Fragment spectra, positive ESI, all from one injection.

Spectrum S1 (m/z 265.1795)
265.180,100 precursor
219.176,6
149.133,7 C11H17+
145.092,5
131.034,26
123.118,7 C9H15+
109.101,11 C8H13+
103.086,5
101.908,6
95.876,6
95.086,11 C7H11+
91.911,10
81.070,5 C6H9+
81.034,6 C5H5O+
65.906,5
57.070,62 C4H9+
57.034,13 C3H5O+
Assignment: Likely formula C16H24O3 ([M+H]+, ion C16H25O3+). Retention time: 2.4 min.

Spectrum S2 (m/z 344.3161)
344.318,21 precursor
282.279,8 C18H36NO+
256.236,13
255.231,100 C16H31O2+
108.932,5
95.086,11 C7H11+
91.913,7
81.070,7 C6H9+
67.055,8 C5H7+
Assignment: Likely formula C20H42NO3 ([M]+, ion C20H42NO3+). Retention time: 2.5 min.
Possible structures for C20H42NO3 [M]+ (probability): CCCCCCCCCCCCCC(=O)OCC[N+](C)(C)CCO (in silico), p=0.13; other, p=0.87

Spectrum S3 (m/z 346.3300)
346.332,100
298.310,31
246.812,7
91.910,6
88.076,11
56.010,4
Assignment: Formula candidates: C20H44NO3+ (56% of fragment height). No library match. Retention time: 2.5 min.

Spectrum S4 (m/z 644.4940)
539.111,6
380.116,8
208.089,7
177.112,7 C8H17O4+
133.085,40 C6H13O3+
117.091,6 C6H13O2+
112.845,5
89.060,100 C4H9O2+
87.927,5
85.101,13 C6H13+
73.065,8 C4H9O+
71.086,24 C5H11+
57.070,13 C4H9+
Assignment: [M+NH4]+ of C32H66O11; a weak lead is CCCCCCCCCCCCOCCOCCOCCOCCOCCOCCOCCOCCOCCOCCO or something close to it. Retention time: 2.7 min.
Possible structures for C32H66O11 [M+NH4]+ (probability): CCCCCCCCCCCCOCCOCCOCCOCCOCCOCCOCCOCCOCCOCCO, p=0.52; other, p=0.48

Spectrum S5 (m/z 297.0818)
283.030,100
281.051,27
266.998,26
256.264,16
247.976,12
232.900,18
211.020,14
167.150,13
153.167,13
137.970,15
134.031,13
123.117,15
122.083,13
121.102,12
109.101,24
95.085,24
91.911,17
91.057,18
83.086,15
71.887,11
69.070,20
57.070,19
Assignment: Likely metal adduct ion. This scan alone may not settle the call. Retention time: 2.7 min.

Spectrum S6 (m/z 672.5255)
398.661,8
368.866,8
300.077,6
218.960,7
157.094,8
133.086,47 C6H13O3+
89.060,100 C4H9O2+
87.044,15 C4H7O2+
85.101,14 C6H13+
73.065,7 C4H9O+
71.086,14 C5H11+
64.084,6
57.070,13 C4H9+
Assignment: [M+NH4]+ of C34H70O11; a weak lead is CCCCCCCCCCCCCCOCCOCCOCCOCCOCCOCCOCCOCCOCCOCCO or something close to it. Retention time: 2.8 min.
Possible structures for C34H70O11 [M+NH4]+ (probability): CCCCCCCCCCCCCCOCCOCCOCCOCCOCCOCCOCCOCCOCCOCCO, p=0.58; other, p=0.42

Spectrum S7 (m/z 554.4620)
459.297,7
409.351,6
372.155,6
177.112,7
133.086,53
132.995,5
89.060,100
85.101,12 C6H13+
83.086,6 C6H11+
71.086,13 C5H11+
57.070,25 C4H9+
Assignment: [M+NH4]+ of C29H60O8; a weak lead is CCCCCCCCCCCCCCCOCCOCCOCCOCCOCCOCCOCCO or something close to it. Retention time: 2.8 min.
Possible structures for C29H60O8 [M+NH4]+ (probability): CCCCCCCCCCCCCCCOCCOCCOCCOCCOCCOCCOCCO, p=0.62; other, p=0.38

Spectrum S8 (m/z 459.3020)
441.323,7
388.842,7
348.181,10
347.176,100 C20H28O3P+
291.114,58 C16H20O3P+
235.052,71 C12H12O3P+
161.036,7 C6H10O3P+
119.060,6
58.078,6
57.070,13 C4H9+
Assignment: Likely formula C28H43O3P ([M+H]+, ion C28H44O3P+). Retention time: 3.0 min.
Possible structures for C28H43O3P [M+H]+ (probability): bis(2,4-ditert-butylphenyl) hydrogen phosphite, CC(C)(C)c1ccc(OP(O)Oc2ccc(C(C)(C)C)cc2C(C)(C)C)c(C(C)(C)C)c1, p=0.30; bis(3,5-ditert-butylphenyl) hydrogen phosphite, CC(C)(C)c1cc(OP(O)Oc2cc(C(C)(C)C)cc(C(C)(C)C)c2)cc(C(C)(C)C)c1, p=0.03; bis(3,4-ditert-butylphenyl) hydrogen phosphite, CC(C)(C)c1ccc(OP(O)Oc2ccc(C(C)(C)C)c(C(C)(C)C)c2)cc1C(C)(C)C, p=0.03; other, p=0.64

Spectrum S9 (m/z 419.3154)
149.023,49 C8H5O3+
91.910,8
85.101,52 C6H13+
71.086,100 C5H11+
57.070,60 C4H9+
Assignment: Likely formula C26H42O4 ([M+H]+, ion C26H43O4+). Retention time: 3.0 min.
Possible structures for C26H42O4 [M+H]+ (probability): Diisononyl phthalate, CC(C)CCCCCCOC(=O)c1ccccc1C(=O)OCCCCCCC(C)C, p=0.30; Bis(3,5,5-trimethylhexyl) phthalate, CC(CCOC(=O)c1ccccc1C(=O)OCCC(C)CC(C)(C)C)CC(C)(C)C, p=0.05; bis(2,4-dimethylheptyl) benzene-1,2-dicarboxylate, CCCC(C)CC(C)COC(=O)c1ccccc1C(=O)OCC(C)CC(C)CCC, p=0.03; other, p=0.62

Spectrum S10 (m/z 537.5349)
299.306,11 C18H39N2O+
282.278,100 C18H36NO+
281.294,22 C18H37N2+
264.882,7
143.811,6
100.000,6
67.005,5
64.046,5
Assignment: [M+H]+ of C34H68N2O2; a weak lead is N-[2-(hexadecanoylamino)ethyl]hexadecanamide, CCCCCCCCCCCCCCCC(=O)NCCNC(=O)CCCCCCCCCCCCCCC or something close to it. Likely class: Fatty Acyls. Retention time: 3.9 min.
Possible structures for C34H68N2O2 [M+H]+ (probability): N-[2-(hexadecanoylamino)ethyl]hexadecanamide, CCCCCCCCCCCCCCCC(=O)NCCNC(=O)CCCCCCCCCCCCCCC, p=0.42; 2-hexyl-N-[2-(2-hexyldecanoylamino)ethyl]decanamide, CCCCCCCCC(CCCCCC)C(=O)NCCNC(=O)C(CCCCCC)CCCCCCCC, p=0.04; other, p=0.54

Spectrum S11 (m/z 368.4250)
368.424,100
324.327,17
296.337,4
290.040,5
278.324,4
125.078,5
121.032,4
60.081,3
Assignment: Tentative composition C25H54N+. Retention time: 5.8 min.

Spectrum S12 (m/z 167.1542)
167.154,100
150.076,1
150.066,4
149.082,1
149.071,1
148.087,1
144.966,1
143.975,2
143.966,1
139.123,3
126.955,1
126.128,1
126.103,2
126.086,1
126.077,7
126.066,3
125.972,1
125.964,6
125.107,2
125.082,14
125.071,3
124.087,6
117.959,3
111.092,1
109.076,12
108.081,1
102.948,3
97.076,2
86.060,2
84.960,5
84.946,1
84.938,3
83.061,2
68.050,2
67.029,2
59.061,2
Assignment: Tentative composition C10H19N2+. This ion alone may not settle the call. Retention time: 5.8 min.

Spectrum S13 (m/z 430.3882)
430.388,18 precursor
312.296,13
311.294,100 C20H39O2+
Assignment: [M]+ of C25H52NO4; a weak lead is bis(2-hydroxyethyl)-methyl-(2-octadecanoyloxyethyl)azanium, CCCCCCCCCCCCCCCCCC(=O)OCC[N+](C)(CCO)CCO or something close to it. Retention time: 5.9 min.
Possible structures (probability): bis(2-hydroxyethyl)-methyl-(2-octadecanoyloxyethyl)azanium, CCCCCCCCCCCCCCCCCC(=O)OCC[N+](C)(CCO)CCO as [M]+, p=0.62; 2-(2-prop-2-enoxyethoxy)ethyl octadecanoate, C=CCOCCOCCOC(=O)CCCCCCCCCCCCCCCCC as [M+NH4]+, p=0.04; 2-[2-[2-(methylamino)ethoxy]ethoxy]ethyl octadecanoate, CCCCCCCCCCCCCCCCCC(=O)OCCOCCOCCNC as [M+H]+, p=0.03; other, p=0.31

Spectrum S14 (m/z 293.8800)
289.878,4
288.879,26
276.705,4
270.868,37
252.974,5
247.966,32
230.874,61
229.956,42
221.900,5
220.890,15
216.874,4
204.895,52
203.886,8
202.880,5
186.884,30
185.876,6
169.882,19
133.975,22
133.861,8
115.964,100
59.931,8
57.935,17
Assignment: Likely inorganic or metal-containing ion. Retention time: 5.9 min.

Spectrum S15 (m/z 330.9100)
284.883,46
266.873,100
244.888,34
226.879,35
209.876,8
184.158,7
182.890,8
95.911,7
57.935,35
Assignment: Likely inorganic or metal-containing ion. Retention time: 6.0 min.

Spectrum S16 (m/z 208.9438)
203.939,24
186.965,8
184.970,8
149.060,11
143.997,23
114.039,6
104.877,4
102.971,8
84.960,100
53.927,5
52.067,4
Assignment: Likely inorganic or metal-containing ion. Retention time: 8.9 min.

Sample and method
Instrument: Q Exactive
Run type: blank
Method: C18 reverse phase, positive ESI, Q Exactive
Data set: ABX 3D Mouse Plates 17-21
